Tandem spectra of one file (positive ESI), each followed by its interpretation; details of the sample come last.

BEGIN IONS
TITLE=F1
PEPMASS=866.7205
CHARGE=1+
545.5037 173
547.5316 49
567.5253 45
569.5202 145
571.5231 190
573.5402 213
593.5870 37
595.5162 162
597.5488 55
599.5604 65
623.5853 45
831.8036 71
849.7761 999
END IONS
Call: Ion formula C55H96NO6+; adduct and structure open. This scan alone may not settle the call. Much of the strong signal is not assigned to this ion. Observed at 26.1 min.

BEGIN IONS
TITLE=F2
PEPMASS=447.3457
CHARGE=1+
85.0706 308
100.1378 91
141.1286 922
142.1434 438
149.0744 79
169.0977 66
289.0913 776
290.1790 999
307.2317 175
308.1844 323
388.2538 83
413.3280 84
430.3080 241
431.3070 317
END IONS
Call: Best ion formula, uncertain: C28H47O4+. Much of the strong signal is not assigned to this ion. Observed at 25.9 min.

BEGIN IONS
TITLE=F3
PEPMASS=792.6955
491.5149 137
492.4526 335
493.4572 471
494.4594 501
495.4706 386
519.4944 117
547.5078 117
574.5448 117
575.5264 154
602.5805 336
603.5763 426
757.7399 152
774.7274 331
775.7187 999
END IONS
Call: Best ion formula, uncertain: C49H92NO6+. The selected precursor is its M+2 isotope peak. Observed at 26.2 min.

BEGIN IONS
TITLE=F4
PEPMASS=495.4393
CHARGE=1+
95.0852 423 C7H11+
97.1008 99 C7H13+
109.1009 352 C8H13+
111.1165 43 C8H15+
123.1166 151 C9H15+
137.1324 61 C10H17+
165.1637 50 C12H21+
183.1741 210 C12H23O+
211.2054 62 C14H27O+
221.2265 21 C16H29+
239.2369 99 C16H31O+
383.1400 88
439.2026 179
495.4400 999 C31H59O4+ precursor
END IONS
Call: Best ion formula, uncertain: C31H59O4+. Observed at 26.0 min.

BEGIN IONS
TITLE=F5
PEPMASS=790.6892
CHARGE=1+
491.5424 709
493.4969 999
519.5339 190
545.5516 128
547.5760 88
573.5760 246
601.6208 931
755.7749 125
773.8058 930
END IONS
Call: Best ion formula, uncertain: C49H92NO6+. Observed at 26.1 min.

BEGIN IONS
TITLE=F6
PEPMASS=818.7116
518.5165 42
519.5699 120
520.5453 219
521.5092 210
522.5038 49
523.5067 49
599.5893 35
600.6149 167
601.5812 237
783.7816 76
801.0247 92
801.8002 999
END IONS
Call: Best ion formula, uncertain: C51H94NO6+. The selected precursor is its M+2 isotope peak. Observed at 26.2 min.

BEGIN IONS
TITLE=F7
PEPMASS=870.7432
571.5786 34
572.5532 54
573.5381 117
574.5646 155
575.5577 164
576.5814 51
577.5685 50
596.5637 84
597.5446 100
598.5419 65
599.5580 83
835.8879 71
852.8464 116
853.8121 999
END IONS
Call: Best ion formula, uncertain: C55H98NO6+. The selected precursor is its M+2 isotope peak. Observed at 26.5 min.

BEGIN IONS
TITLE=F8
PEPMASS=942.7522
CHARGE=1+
285.2924 35
317.2617 35
337.3049 192
339.3366 38
595.6027 37
597.5901 579
599.5853 59
621.6049 955
623.5954 956 C40H79O4+
625.6103 51 C40H81O4+
645.5958 178 C46H77O+
647.6037 201
907.9159 67
925.8713 999
END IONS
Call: Best ion formula, uncertain: C61H100NO6+. Estimated probability 0.70. Observed at 26.2 min.

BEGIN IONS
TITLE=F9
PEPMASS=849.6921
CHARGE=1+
545.4559 23 C35H61O4+
547.4722 137 C35H63O4+
548.4752 38
549.4873 30 C35H65O4+
567.4387 26
569.4539 158
570.4570 37
571.4702 40
595.4697 29
599.5036 78 C39H67O4+
600.5076 25
621.4852 107 C39H66NaO4+
622.4886 30
849.6932 999 C53H94NaO6+ precursor
END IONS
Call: Best ion formula, uncertain: C53H94NaO6+. Observed at 26.8 min.

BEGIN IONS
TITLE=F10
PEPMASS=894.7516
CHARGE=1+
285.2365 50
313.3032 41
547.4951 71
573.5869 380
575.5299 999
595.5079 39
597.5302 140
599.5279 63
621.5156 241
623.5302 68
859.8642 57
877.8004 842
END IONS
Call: Best ion formula, uncertain: C57H100NO6+. Observed at 26.8 min.

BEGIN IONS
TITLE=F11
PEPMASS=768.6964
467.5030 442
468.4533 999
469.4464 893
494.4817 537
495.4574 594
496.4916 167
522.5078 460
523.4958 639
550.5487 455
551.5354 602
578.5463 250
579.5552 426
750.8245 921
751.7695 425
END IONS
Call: Best ion formula, uncertain: C47H92NO6+. The selected precursor is its M+2 isotope peak. Observed at 26.6 min.

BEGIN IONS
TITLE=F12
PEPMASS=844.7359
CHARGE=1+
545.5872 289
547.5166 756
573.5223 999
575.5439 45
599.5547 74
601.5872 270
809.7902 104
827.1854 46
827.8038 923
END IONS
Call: Ion formula C53H98NO6+; adduct and structure open. This scan alone may not settle the call. Observed at 26.7 min.

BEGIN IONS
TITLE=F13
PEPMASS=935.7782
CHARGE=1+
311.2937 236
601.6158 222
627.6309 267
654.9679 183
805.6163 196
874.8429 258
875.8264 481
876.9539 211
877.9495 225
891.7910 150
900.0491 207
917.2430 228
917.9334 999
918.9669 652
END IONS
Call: Best ion formula, uncertain: C59H103N2O6+. Another ion of the same compound would help confirm this. Observed at 26.5 min.

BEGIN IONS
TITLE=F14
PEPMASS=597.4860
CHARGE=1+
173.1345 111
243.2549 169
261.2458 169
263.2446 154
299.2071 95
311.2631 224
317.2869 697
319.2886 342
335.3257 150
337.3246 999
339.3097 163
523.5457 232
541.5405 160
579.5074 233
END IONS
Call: Best ion formula, uncertain: C39H65O4+. This scan alone may not settle the call. Observed at 26.6 min.

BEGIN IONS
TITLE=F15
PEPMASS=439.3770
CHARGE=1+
95.0853 683 C7H11+
97.1009 92 C7H13+
109.1010 572 C8H13+
111.1166 27 C8H15+
123.1168 176 C9H15+
127.1117 155 C8H15O+
137.1325 75 C10H17+
155.1430 117 C10H19O+
165.1638 81 C12H21+
183.1743 415 C12H23O+
211.2055 47 C14H27O+
327.0779 107
383.1404 139
439.3780 999 C27H51O4+ precursor
END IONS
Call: Best ion formula, uncertain: C27H51O4+. Class: Glycerolipids. Estimated probability 0.80. Observed at 26.0 min.

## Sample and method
Acquired on: LTQ Velos ETD
Sample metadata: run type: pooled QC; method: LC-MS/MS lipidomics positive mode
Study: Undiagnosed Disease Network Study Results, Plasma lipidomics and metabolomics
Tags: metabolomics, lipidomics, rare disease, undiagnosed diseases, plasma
